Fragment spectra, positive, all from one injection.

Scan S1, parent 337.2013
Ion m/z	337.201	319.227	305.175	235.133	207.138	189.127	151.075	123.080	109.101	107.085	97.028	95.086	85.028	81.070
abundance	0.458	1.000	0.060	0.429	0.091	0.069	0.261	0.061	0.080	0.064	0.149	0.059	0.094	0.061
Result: Ion formula C19H29O5+; adduct and structure open. Eluted at 451 s.

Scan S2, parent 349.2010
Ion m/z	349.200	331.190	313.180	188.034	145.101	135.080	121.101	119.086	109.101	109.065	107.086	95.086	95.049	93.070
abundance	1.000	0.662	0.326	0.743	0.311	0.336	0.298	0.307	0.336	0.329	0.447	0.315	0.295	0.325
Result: Ion formula C20H29O5+; adduct and structure open. (p = 1.00). Eluted at 480 s.
Peak assignments: 349.200 C20H29O5+ precursor; 331.190 C20H27O4+ loss of H2O; 313.180 C20H25O3+ loss of 2 H2O; 135.080 C9H11O+; 119.086 C9H11+; 109.101 C8H13+; 109.065 C7H9O+; 107.086 C8H11+; 95.086 C7H11+; 95.049 C6H7O+; 93.070 C7H9+

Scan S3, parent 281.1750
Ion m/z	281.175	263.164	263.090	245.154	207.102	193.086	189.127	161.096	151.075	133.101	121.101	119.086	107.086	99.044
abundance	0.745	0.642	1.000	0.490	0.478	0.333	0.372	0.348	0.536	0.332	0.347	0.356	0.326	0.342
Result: C16H25O4+; most likely C16H24O4 as [M+H]+. No structure assigned. (p = 0.95). Eluted at 418 s.
Peak assignments: 281.175 C16H25O4+ precursor; 263.164 C16H23O3+ loss of H2O; 245.154 C16H21O2+ loss of 2 H2O; 207.102 C12H15O3+ loss of C4H10O; 193.086 C11H13O3+ loss of C5H12O; 189.127 C13H17O+ loss of C3H8O3; 161.096 C11H13O+; 151.075 C9H11O2+; 119.086 C9H11+; 107.086 C8H11+; 99.044 C5H7O2+

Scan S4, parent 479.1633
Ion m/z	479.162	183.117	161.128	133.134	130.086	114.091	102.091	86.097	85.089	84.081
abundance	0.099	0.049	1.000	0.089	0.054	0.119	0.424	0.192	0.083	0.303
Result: Candidate ion formulas, none certain: C26H27N2O5S+ 0.19. Small ions: 161.128 C7H17N2O2+, 133.134 C6H17N2O+, 130.086 C6H12NO2+, 114.091 C6H12NO+, 102.091 C5H12NO+, 86.097 C5H12N+, 84.081 C5H10N+. Eluted at 497 s.

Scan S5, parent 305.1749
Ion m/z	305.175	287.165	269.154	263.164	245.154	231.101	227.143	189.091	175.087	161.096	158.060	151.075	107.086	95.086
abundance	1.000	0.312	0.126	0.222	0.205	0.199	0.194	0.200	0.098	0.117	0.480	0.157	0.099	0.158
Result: Ion formula C18H25O4+; adduct and structure open. A better scan would help confirm this. (p = 0.98). Eluted at 412 s.
Peak assignments: 305.175 C18H25O4+ precursor; 269.154 C18H21O2+ loss of 2 H2O; 263.164 C16H23O3+ loss of C2H2O; 245.154 C16H21O2+ loss of C2H4O2; 231.101 C14H15O3+ loss of C4H10O; 227.143 C16H19O+ loss of C2H6O3; 189.091 C12H13O2+; 161.096 C11H13O+; 151.075 C9H11O2+; 107.086 C8H11+; 95.086 C7H11+

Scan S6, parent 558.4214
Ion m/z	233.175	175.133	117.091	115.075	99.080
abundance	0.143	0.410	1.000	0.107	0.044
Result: Tentatively PPG (9), CC(O)COC(C)COC(C)COC(C)COC(C)COC(C)COC(C)COC(C)COC(C)CO (C27H56O10, [M+NH4]+). Likely class: Organooxygen compounds. (p = 0.66). Eluted at 504 s.
Peak assignments: 233.175 C12H25O4+; 175.133 C9H19O3+; 117.091 C6H13O2+; 115.075 C6H11O2+; 99.080 C6H11O+
Candidates for C27H56O10 [M+NH4]+, with the chance of each: PPG (9), CC(O)COC(C)COC(C)COC(C)COC(C)COC(C)COC(C)COC(C)COC(C)CO, p=66%; none of these, p=34%

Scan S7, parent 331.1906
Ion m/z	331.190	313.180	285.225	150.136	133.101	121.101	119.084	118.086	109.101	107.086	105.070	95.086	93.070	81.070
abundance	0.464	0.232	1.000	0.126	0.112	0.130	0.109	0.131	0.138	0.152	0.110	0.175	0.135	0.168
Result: Ion formula C20H27O4+; adduct and structure open. (p = 0.99). Eluted at 555 s.
Peak assignments: 331.190 C20H27O4+ precursor; 313.180 C20H25O3+ loss of H2O; 109.101 C8H13+; 107.086 C8H11+; 105.070 C8H9+; 95.086 C7H11+; 93.070 C7H9+; 81.070 C6H9+

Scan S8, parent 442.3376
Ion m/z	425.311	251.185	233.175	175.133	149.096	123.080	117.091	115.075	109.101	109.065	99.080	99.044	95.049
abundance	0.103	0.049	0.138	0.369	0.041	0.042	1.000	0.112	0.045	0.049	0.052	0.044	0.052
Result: Likely PPG (7), CC(O)COC(C)COC(C)COC(C)COC(C)COC(C)COC(C)CO or a close isomer (C21H44O8, [M+NH4]+). (p = 0.79). Eluted at 425 s.
Peak assignments: 425.311 C21H45O8+ loss of NH3; 251.185 C12H27O5+; 233.175 C12H25O4+; 175.133 C9H19O3+; 149.096 C10H13O+; 117.091 C6H13O2+; 115.075 C6H11O2+; 109.101 C8H13+; 109.065 C7H9O+; 99.080 C6H11O+; 99.044 C5H7O2+; 95.049 C6H7O+
Candidates for C21H44O8 [M+NH4]+, with the chance of each: PPG (7), CC(O)COC(C)COC(C)COC(C)COC(C)COC(C)COC(C)CO, p=44%; OCCCOCCCOCCCOCCCOCCCOCCCOCCCO, p=10%; CC(O)COCC(C)OCC(C)OCC(C)OCC(C)OCC(C)OCC(C)O, p=7%; none of these, p=39%

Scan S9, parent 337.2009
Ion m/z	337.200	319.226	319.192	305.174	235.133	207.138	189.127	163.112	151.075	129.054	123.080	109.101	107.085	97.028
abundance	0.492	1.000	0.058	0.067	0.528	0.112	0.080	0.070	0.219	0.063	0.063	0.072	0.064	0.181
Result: Ion formula C19H29O5+; adduct and structure open. (p = 0.98). Eluted at 445 s.
Peak assignments: 337.200 C19H29O5+ precursor; 305.174 C18H25O4+ loss of CH4O; 235.133 C14H19O3+; 207.138 C13H19O2+; 189.127 C13H17O+; 163.112 C11H15O+; 151.075 C9H11O2+; 129.054 C6H9O3+; 109.101 C8H13+; 107.085 C8H11+; 97.028 C5H5O2+

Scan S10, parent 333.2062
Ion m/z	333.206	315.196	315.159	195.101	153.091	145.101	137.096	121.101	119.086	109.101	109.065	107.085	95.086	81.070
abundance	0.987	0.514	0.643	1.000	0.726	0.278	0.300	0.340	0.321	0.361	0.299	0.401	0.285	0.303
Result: C20H29O4+; most likely C20H28O4 as [M+H]+. No structure assigned. (p = 0.72). Eluted at 502 s.
Peak assignments: 333.206 C20H29O4+ precursor; 315.196 C20H27O3+ loss of H2O; 195.101 C11H15O3+; 153.091 C9H13O2+; 137.096 C9H13O+; 119.086 C9H11+; 109.101 C8H13+; 109.065 C7H9O+; 107.085 C8H11+; 95.086 C7H11+; 81.070 C6H9+

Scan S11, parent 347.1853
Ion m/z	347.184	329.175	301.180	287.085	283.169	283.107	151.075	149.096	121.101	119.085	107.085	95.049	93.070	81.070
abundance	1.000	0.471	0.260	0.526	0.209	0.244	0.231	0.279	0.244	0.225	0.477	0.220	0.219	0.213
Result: Ion formula C20H27O5+; adduct and structure open. (p = 1.00). Eluted at 429 s.
Peak assignments: 347.184 C20H27O5+ precursor; 329.175 C20H25O4+ loss of H2O; 301.180 C19H25O3+ loss of CH2O2; 283.169 C19H23O2+ loss of CH2O2 + H2O; 151.075 C9H11O2+; 149.096 C10H13O+; 119.085 C9H11+; 107.085 C8H11+; 95.049 C6H7O+; 93.070 C7H9+; 81.070 C6H9+

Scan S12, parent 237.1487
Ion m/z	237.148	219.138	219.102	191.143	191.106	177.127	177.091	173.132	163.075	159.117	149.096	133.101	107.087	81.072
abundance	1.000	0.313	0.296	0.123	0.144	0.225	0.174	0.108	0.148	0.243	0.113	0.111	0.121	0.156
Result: C14H21O3+; most likely C14H20O3 as [M+H]+. No structure assigned. (p = 0.86). Eluted at 389 s.
Peak assignments: 237.148 C14H21O3+ precursor; 219.138 C14H19O2+ loss of H2O; 191.143 C13H19O+ loss of CH2O2; 191.106 C12H15O2+ loss of C2H6O; 177.127 C12H17O+ loss of C2H4O2; 177.091 C11H13O2+ loss of C3H8O; 173.132 C13H17+ loss of CH2O2 + H2O; 163.075 C10H11O2+ loss of C4H10O; 159.117 C12H15+ loss of C2H6O3; 149.096 C10H13O+ loss of C4H8O2

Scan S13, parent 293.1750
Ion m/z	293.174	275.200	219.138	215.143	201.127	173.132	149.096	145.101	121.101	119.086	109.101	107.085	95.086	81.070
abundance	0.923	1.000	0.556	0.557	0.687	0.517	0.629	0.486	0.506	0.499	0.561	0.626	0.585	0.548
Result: Ion formula C17H25O4+; adduct and structure open. (p = 0.99). Eluted at 484 s.
Peak assignments: 293.174 C17H25O4+ precursor; 219.138 C14H19O2+ loss of C3H6O2; 215.143 C15H19O+ loss of C2H6O3; 201.127 C14H17O+ loss of C3H8O3; 173.132 C13H17+; 149.096 C10H13O+; 119.086 C9H11+; 109.101 C8H13+; 107.085 C8H11+; 95.086 C7H11+; 81.070 C6H9+

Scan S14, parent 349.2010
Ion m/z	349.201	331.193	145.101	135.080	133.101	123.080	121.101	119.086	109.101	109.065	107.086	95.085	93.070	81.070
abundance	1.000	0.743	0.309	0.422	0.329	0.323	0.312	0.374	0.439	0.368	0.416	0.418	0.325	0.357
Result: C20H29O5+; most likely C20H28O5 as [M+H]+. No structure assigned. (p = 0.78). Eluted at 522 s.
Peak assignments: 349.201 C20H29O5+ precursor; 135.080 C9H11O+; 119.086 C9H11+; 109.101 C8H13+; 109.065 C7H9O+; 107.086 C8H11+; 95.085 C7H11+; 93.070 C7H9+; 81.070 C6H9+

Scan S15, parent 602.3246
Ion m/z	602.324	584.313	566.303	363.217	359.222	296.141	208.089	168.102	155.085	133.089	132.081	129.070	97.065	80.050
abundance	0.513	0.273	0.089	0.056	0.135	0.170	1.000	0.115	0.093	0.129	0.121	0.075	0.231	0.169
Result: Candidate ion formulas, none certain: C33H49NO7P+ 0.80; C35H44N3O6+ 0.08. If right, neutral C33H48NO7P, [M+H]+. Under C33H49NO7P+: fragments: 584.313 C33H47NO6P+, 566.303 C33H45NO5P+, 359.222 C22H31O4+, 296.141 C15H23NO3P+, 168.102 C9H14NO2+, 155.085 C12H11+, 132.081 C9H10N+, 129.070 C10H9+, 97.065 C6H9O+, 80.050 C5H6N+. Losses from the precursor: H2O to 584.313. Eluted at 595 s.

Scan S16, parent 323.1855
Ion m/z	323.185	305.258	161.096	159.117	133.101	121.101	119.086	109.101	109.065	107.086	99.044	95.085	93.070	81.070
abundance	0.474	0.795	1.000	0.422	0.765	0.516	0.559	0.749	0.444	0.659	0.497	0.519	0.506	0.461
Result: Ion formula probably C18H27O5+. (p = 0.65). Eluted at 514 s.
Peak assignments: 323.185 C18H27O5+ precursor; 161.096 C11H13O+; 159.117 C12H15+; 119.086 C9H11+; 109.101 C8H13+; 109.065 C7H9O+; 107.086 C8H11+; 99.044 C5H7O2+; 95.085 C7H11+; 93.070 C7H9+; 81.070 C6H9+

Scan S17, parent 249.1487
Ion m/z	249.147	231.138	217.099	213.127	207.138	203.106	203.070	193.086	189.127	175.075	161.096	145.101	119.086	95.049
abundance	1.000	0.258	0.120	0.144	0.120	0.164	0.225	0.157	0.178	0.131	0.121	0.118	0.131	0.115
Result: C15H21O3+; most likely C15H20O3 as [M+H]+. No structure assigned. (p = 0.77). Eluted at 401 s.
Peak assignments: 249.147 C15H21O3+ precursor; 231.138 C15H19O2+ loss of H2O; 213.127 C15H17O+ loss of 2 H2O; 207.138 C13H19O2+ loss of C2H2O; 203.106 C13H15O2+ loss of C2H6O; 193.086 C11H13O3+ loss of C4H8; 189.127 C13H17O+ loss of C2H4O2; 175.075 C11H11O2+ loss of C4H10O; 161.096 C11H13O+ loss of C4H8O2; 119.086 C9H11+; 95.049 C6H7O+

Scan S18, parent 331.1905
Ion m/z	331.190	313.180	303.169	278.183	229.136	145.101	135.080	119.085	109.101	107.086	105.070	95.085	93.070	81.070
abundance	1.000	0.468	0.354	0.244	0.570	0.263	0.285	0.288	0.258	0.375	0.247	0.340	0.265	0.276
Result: Ion formula C20H27O4+; adduct and structure open. (p = 1.00). Eluted at 525 s.
Peak assignments: 331.190 C20H27O4+ precursor; 313.180 C20H25O3+ loss of H2O; 135.080 C9H11O+; 119.085 C9H11+; 109.101 C8H13+; 107.086 C8H11+; 105.070 C8H9+; 95.085 C7H11+; 93.070 C7H9+; 81.070 C6H9+

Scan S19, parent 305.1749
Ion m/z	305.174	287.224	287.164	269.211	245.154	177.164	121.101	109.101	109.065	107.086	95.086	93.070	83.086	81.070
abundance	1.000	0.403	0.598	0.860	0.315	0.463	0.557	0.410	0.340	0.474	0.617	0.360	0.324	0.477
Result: Ion formula C18H25O4+; adduct and structure open. (p = 0.98). Eluted at 501 s.
Peak assignments: 305.174 C18H25O4+ precursor; 287.164 C18H23O3+ loss of H2O; 245.154 C16H21O2+ loss of C2H4O2; 177.164 C13H21+; 109.101 C8H13+; 109.065 C7H9O+; 107.086 C8H11+; 95.086 C7H11+; 93.070 C7H9+; 83.086 C6H11+; 81.070 C6H9+
Candidates for C18H24O4 [M+H]+, with the chance of each: C=C1CCC(C2CC(=O)OC2=O)C(=O)CCC2C1CC2(C)C, p=7%; CC(C=CC1(O)C(C)=C(C2CC2)C(=O)CC1(C)C)=CC(=O)O, p=6%; none of these, p=87%

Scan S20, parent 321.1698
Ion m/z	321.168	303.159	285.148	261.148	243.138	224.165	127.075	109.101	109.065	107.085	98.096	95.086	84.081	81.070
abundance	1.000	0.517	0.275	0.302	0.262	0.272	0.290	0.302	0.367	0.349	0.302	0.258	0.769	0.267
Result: Losses from the precursor: H2O to 303.159, 2 H2O to 285.148, C2H4O2 to 261.148. Small ions: 127.075 C7H11O2+, 109.101 C8H13+, 109.065 C7H9O+, 107.085 C8H11+, 98.096 C6H12N+, 95.086 C7H11+, 84.081 C5H10N+, 81.070 C6H9+. Eluted at 381 s.

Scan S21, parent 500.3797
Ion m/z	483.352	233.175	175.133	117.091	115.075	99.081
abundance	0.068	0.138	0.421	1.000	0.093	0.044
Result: [M+NH4]+ of C24H50O9, probably PPG (8), CC(O)COC(C)COC(C)COC(C)COC(C)COC(C)COC(C)COC(C)CO. (p = 0.74). Eluted at 461 s.
Peak assignments: 483.352 C24H51O9+ loss of NH3; 233.175 C12H25O4+; 175.133 C9H19O3+; 117.091 C6H13O2+; 115.075 C6H11O2+; 99.081 C6H11O+
Candidates for C24H50O9 [M+NH4]+, with the chance of each: PPG (8), CC(O)COC(C)COC(C)COC(C)COC(C)COC(C)COC(C)COC(C)CO, p=74%; OCCCOCCCOCCCOCCCOCCCOCCCOCCCOCCCO, p=5%; CC(O)COC(C)COC(C)COC(C)COCC(C)OCC(C)OCC(C)OCC(C)O, p=4%; none of these, p=17%

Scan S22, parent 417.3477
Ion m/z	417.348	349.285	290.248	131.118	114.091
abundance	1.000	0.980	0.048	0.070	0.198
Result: Ion formula probably C26H45N2O2+. (p = 0.75). Eluted at 453 s.
Peak assignments: 417.348 C26H45N2O2+ precursor; 349.285 C21H37N2O2+ loss of C5H8; 290.248 C19H32NO+; 131.118 C6H15N2O+; 114.091 C6H12NO+

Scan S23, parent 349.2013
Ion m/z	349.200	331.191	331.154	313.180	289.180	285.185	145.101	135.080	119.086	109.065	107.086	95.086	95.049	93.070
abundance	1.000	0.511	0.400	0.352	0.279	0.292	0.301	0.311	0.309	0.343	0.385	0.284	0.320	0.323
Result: C20H29O5+; most likely C20H28O5 as [M+H]+. No structure assigned. (p = 0.87). Eluted at 414 s.
Peak assignments: 349.200 C20H29O5+ precursor; 331.191 C20H27O4+ loss of H2O; 313.180 C20H25O3+ loss of 2 H2O; 289.180 C18H25O3+ loss of C2H4O2; 285.185 C19H25O2+ loss of CH2O2 + H2O; 135.080 C9H11O+; 119.086 C9H11+; 109.065 C7H9O+; 107.086 C8H11+; 95.086 C7H11+; 95.049 C6H7O+; 93.070 C7H9+

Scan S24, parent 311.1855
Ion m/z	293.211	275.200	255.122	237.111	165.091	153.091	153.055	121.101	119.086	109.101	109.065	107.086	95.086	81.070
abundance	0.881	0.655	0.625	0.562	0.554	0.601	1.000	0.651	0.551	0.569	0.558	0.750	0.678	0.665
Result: Ion formula probably C17H27O5+. (p = 0.62). Eluted at 523 s.
Peak assignments: 255.122 C13H19O5+ loss of C4H8; 165.091 C10H13O2+; 153.091 C9H13O2+; 153.055 C8H9O3+; 119.086 C9H11+; 109.101 C8H13+; 109.065 C7H9O+; 107.086 C8H11+; 95.086 C7H11+; 81.070 C6H9+

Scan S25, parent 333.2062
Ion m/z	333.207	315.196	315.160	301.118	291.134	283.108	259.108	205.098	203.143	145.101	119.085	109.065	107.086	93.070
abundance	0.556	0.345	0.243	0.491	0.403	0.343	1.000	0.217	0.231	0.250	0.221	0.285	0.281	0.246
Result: C20H29O4+; most likely C20H28O4 as [M+H]+. No structure assigned. (p = 0.83). Eluted at 455 s.
Peak assignments: 333.207 C20H29O4+ precursor; 315.196 C20H27O3+ loss of H2O; 203.143 C14H19O+; 119.085 C9H11+; 109.065 C7H9O+; 107.086 C8H11+; 93.070 C7H9+

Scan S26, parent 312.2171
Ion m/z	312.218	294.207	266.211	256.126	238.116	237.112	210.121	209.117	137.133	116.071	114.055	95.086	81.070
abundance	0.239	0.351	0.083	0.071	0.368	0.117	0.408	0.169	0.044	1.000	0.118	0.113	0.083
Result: C17H30NO4+; most likely C17H29NO4 as [M+H]+. No structure assigned. Likely class: Carboxylic acids and derivatives. (p = 0.81). Eluted at 557 s.
Peak assignments: 312.218 C17H30NO4+ precursor; 294.207 C17H28NO3+ loss of H2O; 266.211 C16H28NO2+ loss of CH2O2; 209.117 C12H17O3+; 137.133 C10H17+; 116.071 C5H10NO2+; 114.055 C5H8NO2+; 95.086 C7H11+; 81.070 C6H9+

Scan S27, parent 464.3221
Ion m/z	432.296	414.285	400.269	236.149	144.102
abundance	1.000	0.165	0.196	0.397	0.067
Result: Ion formula probably C23H46NO8+. (p = 0.57). Eluted at 432 s.
Peak assignments: 432.296 C22H42NO7+ loss of CH4O; 414.285 C22H40NO6+ loss of CH6O2; 400.269 C21H38NO6+ loss of C2H8O2; 236.149 C10H22NO5+; 144.102 C7H14NO2+

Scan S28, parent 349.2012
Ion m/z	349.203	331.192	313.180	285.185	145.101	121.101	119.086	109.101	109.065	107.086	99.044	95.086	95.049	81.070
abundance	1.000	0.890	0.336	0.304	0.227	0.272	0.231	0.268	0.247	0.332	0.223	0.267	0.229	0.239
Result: Losses from the precursor: 2 H2O to 313.180, CH2O2 + H2O to 285.185. Small ions: 119.086 C9H11+, 109.101 C8H13+, 109.065 C7H9O+, 107.086 C8H11+, 99.044 C5H7O2+, 95.086 C7H11+, 95.049 C6H7O+, 81.070 C6H9+. Eluted at 499 s.

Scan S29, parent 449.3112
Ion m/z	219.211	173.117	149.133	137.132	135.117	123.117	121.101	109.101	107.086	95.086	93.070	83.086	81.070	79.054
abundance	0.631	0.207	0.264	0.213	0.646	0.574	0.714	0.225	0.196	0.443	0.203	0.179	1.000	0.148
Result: Ion formula probably C23H45O8+. Another ion of the same compound would help confirm this. (p = 0.79). Eluted at 568 s.
Peak assignments: 219.211 C16H27+; 173.117 C9H17O3+; 149.133 C11H17+; 137.132 C10H17+; 135.117 C10H15+; 123.117 C9H15+; 109.101 C8H13+; 107.086 C8H11+; 95.086 C7H11+; 93.070 C7H9+; 83.086 C6H11+; 81.070 C6H9+; 79.054 C6H7+

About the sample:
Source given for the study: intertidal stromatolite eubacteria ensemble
MS platform: Q Exactive
Method: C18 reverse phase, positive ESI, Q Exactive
Site: S7
Setting: stromatolite barrage pool
Material: pool water (dissolved organic matter)
Data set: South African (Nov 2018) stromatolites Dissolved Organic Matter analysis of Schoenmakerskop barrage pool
